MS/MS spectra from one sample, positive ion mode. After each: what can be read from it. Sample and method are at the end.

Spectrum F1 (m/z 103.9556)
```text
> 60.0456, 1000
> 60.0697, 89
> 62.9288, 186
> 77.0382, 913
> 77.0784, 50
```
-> Likely inorganic or metal-containing ion. A better scan would help confirm this. Eluted at 668 s.

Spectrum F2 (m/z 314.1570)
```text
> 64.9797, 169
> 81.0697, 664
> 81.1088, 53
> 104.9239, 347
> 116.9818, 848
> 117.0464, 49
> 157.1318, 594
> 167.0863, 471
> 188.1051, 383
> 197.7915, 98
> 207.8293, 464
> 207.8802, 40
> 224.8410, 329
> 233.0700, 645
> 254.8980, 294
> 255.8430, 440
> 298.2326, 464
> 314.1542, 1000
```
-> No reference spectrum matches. Formula: undetermined. By mass alone: 167.0863 C13H11+, 81.0697 C6H9+. Eluted at 687 s.

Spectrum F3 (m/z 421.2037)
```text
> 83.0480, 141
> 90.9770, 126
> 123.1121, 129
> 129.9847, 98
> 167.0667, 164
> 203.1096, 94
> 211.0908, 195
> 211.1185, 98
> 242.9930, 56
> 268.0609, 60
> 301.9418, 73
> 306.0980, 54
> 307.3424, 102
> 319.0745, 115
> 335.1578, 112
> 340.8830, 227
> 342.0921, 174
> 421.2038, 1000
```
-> Tentative composition C17H34NaO10+. Another ion of the same compound would help confirm this. Eluted at 679 s.

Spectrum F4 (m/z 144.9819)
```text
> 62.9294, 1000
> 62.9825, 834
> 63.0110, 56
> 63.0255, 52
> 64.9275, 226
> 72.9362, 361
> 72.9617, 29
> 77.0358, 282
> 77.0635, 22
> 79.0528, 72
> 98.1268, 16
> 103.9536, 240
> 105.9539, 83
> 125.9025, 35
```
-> Likely inorganic or metal-containing ion. Eluted at 657 s.

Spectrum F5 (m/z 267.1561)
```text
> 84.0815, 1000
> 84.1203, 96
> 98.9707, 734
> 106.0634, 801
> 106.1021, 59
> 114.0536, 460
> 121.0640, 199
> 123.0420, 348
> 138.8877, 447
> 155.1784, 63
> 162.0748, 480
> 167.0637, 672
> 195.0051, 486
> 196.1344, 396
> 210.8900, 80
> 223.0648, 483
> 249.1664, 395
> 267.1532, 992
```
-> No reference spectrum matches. Formula: undetermined. By mass alone: 155.1784 C11H23+, 84.0815 C5H10N+. Possible markers: 84.0815 (lysine or pipecolate immonium). Eluted at 668 s.

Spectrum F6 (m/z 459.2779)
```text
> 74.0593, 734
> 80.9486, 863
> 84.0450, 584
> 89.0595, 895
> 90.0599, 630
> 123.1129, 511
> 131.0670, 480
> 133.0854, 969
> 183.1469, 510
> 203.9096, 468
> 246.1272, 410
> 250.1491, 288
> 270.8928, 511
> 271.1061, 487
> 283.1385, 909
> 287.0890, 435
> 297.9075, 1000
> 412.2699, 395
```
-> Tentative composition C20H43O11+. A better scan would help confirm this. Some main peaks are unassigned, so the spectrum may be mixed. Eluted at 668 s.

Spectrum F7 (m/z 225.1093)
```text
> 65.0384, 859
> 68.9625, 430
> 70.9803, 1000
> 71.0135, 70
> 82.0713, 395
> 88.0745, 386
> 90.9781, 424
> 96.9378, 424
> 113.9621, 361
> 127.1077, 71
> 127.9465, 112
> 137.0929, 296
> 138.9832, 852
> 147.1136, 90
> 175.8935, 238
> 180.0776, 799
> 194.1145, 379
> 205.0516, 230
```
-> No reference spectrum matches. Formula: undetermined. By mass alone: 71.0135 C3H3O2+. Eluted at 676 s.

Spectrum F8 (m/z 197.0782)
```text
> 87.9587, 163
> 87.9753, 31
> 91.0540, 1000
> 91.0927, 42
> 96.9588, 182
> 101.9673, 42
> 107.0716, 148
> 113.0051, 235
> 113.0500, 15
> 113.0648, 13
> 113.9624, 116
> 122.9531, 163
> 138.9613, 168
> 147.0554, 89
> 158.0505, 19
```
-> Tentative composition C8H14NaO4+. A better scan would help confirm this. Eluted at 682 s.

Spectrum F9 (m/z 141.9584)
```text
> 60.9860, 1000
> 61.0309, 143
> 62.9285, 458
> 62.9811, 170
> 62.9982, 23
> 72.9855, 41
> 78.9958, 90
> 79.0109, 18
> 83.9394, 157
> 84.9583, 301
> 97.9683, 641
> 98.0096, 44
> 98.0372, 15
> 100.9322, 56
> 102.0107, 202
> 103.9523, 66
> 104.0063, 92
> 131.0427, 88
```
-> Likely inorganic or metal-containing ion. Eluted at 684 s.

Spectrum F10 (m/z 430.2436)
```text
> 72.0431, 332
> 84.0818, 137
> 111.0961, 77
> 117.0734, 203
> 120.0658, 234 (C4H10NO3+)
> 123.1160, 196 (C9H15+)
> 159.0654, 346 (C7H11O4+ (piece *CCOC(=O)CCC(=O)OC))
> 175.0971, 144 (C8H15O4+)
> 179.0822, 328
> 216.1217, 1000 (C10H18NO4+)
> 217.1291, 389
> 229.0800, 211
> 266.8623, 175
> 279.9493, 200
> 296.9949, 158
> 307.9040, 149
> 337.2222, 85 (C16H33O7+ (loss of C5H3NO))
> 385.7958, 86
```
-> Likely COC(=O)CCC(=O)OCCN1C(C)(C)CC(OC(=O)CCC(=O)OC)CC1(C)C (C21H35NO8, [M+H]+). A better scan would help confirm this. Eluted at 682 s.
Structure candidates for C21H35NO8 [M+H]+, most likely first: COC(=O)CCC(=O)OCCN1C(C)(C)CC(OC(=O)CCC(=O)OC)CC1(C)C, p=72%; none of these, p=28%

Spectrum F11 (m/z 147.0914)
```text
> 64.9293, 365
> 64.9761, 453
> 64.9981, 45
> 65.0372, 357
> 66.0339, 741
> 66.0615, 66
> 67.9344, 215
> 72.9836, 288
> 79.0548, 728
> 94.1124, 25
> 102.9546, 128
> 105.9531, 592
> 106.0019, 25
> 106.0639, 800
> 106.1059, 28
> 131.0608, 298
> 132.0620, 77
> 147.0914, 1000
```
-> Tentative composition C9H11N2+. A better scan would help confirm this. Eluted at 665 s.

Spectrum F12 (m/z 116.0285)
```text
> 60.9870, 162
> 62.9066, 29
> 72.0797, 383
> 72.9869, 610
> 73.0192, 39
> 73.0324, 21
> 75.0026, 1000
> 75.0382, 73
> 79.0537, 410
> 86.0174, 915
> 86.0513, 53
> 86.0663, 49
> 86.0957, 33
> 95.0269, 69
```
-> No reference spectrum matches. Formula: undetermined. Neutral losses: CH2O to 86.0174. Eluted at 671 s.

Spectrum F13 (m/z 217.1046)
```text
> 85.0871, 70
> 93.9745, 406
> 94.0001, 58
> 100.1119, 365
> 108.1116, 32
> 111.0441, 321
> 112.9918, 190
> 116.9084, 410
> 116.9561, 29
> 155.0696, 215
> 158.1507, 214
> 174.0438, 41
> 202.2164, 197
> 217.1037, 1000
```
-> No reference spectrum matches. Formula: undetermined. Eluted at 676 s.

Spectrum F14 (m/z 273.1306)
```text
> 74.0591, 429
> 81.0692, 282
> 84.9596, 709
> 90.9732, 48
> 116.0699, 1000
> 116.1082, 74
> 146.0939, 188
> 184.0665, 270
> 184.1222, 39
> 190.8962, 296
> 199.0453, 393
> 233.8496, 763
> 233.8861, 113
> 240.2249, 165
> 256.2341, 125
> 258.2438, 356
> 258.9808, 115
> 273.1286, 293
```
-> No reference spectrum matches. Formula: undetermined. By mass alone: 116.0699 C5H10NO2+, 81.0692 C6H9+, 74.0591 C3H8NO+. Eluted at 668 s.

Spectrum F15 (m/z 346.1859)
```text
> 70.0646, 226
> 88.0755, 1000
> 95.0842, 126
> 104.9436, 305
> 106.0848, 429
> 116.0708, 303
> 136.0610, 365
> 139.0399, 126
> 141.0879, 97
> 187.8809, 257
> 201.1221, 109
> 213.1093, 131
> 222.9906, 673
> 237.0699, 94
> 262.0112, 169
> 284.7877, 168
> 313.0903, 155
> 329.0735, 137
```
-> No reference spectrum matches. Formula: undetermined. By mass alone: 116.0708 C5H10NO2+, 88.0755 C4H10NO+, 70.0646 C4H8N+. Possible markers: 70.0646 (proline immonium). Eluted at 657 s.

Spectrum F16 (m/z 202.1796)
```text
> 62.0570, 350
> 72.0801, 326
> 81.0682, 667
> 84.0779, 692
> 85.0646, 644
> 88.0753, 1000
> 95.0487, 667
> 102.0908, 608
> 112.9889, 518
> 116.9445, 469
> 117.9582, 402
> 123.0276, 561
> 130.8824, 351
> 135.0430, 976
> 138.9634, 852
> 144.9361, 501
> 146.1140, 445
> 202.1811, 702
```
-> Likely formula C11H23NO2 ([M+H]+, ion C11H24NO2+). Some main peaks are unassigned, so the spectrum may be mixed. Eluted at 678 s.

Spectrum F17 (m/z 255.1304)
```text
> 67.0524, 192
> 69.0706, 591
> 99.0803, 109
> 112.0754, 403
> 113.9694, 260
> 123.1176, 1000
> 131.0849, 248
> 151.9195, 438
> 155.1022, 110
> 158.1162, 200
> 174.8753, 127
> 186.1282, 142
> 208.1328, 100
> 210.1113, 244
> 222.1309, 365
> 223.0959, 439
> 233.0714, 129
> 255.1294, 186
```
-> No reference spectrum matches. Formula: undetermined. By mass alone: 69.0706 C5H9+. Eluted at 665 s.

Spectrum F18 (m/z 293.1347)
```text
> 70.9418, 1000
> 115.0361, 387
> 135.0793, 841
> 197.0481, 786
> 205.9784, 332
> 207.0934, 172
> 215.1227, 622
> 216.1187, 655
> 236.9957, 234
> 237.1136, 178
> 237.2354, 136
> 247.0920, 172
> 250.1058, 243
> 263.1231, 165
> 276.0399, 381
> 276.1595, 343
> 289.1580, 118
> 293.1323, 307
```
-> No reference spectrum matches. Formula: undetermined. Neutral losses: CH2O to 263.1231, C2H6O to 247.0920. Eluted at 660 s.

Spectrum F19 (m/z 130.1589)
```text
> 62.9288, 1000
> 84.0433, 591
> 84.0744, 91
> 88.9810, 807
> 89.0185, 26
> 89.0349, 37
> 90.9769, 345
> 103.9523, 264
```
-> Ion formula C8H20N+; adduct and structure open. A better scan would help confirm this. Some main peaks are unassigned, so the spectrum may be mixed. Eluted at 676 s.

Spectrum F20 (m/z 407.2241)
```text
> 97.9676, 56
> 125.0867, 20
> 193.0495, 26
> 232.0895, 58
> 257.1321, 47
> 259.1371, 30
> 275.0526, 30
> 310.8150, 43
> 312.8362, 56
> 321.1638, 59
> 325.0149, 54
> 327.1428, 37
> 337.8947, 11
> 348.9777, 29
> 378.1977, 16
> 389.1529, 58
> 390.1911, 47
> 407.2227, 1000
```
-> Tentative composition C17H36NaO9+. Another ion of the same compound would help confirm this. Eluted at 665 s.

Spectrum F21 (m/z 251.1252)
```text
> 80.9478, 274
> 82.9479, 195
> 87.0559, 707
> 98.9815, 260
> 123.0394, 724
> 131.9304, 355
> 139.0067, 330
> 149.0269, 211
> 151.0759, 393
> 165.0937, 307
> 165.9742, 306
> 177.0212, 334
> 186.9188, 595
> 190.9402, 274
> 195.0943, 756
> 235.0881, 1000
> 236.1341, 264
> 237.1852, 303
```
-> Tentative composition C12H20NaO4+. The call may need more than this one scan. Some main peaks are unassigned, so the spectrum may be mixed. Eluted at 676 s.

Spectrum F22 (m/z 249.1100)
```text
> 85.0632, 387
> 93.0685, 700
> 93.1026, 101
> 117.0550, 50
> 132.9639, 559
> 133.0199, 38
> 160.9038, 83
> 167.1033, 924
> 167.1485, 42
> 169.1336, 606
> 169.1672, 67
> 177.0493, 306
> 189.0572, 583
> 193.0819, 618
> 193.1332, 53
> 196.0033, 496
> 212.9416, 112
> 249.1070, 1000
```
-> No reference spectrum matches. Formula: undetermined. By mass alone: 169.1336 C9H17N2O+, 117.0550 C5H9O3+. Eluted at 660 s.

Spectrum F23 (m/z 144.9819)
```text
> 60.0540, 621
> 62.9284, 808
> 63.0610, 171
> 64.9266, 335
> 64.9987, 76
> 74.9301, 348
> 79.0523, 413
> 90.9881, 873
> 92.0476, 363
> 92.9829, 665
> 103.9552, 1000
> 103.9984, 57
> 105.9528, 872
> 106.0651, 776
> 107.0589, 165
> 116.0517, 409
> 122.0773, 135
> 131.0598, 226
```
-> Likely inorganic or metal-containing ion. A better scan would help confirm this. Eluted at 687 s.

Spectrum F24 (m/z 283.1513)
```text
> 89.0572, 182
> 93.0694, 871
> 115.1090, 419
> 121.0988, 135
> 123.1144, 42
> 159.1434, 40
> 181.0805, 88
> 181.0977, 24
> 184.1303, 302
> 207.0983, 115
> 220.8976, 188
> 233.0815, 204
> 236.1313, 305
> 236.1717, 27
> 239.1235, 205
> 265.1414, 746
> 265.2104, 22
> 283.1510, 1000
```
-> Tentative composition C13H24NaO5+. Eluted at 670 s.

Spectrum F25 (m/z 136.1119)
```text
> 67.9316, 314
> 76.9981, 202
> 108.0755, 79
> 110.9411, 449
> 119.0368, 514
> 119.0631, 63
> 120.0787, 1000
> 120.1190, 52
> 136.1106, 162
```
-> Tentative composition C9H14N+. Some main peaks are unassigned, so the spectrum may be mixed. Eluted at 684 s.

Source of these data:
Source: Homo sapiens
Instrument: 6540 Q-TOF LC/MS
Study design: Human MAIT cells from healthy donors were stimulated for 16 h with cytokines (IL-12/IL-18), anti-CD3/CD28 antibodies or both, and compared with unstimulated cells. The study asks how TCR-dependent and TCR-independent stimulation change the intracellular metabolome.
Run details: time: 16 h; material: MAIT cells (CD161+ TCR Va7.2+), intracellular extract; treatment: anti-CD3/CD28 antibodies
Project: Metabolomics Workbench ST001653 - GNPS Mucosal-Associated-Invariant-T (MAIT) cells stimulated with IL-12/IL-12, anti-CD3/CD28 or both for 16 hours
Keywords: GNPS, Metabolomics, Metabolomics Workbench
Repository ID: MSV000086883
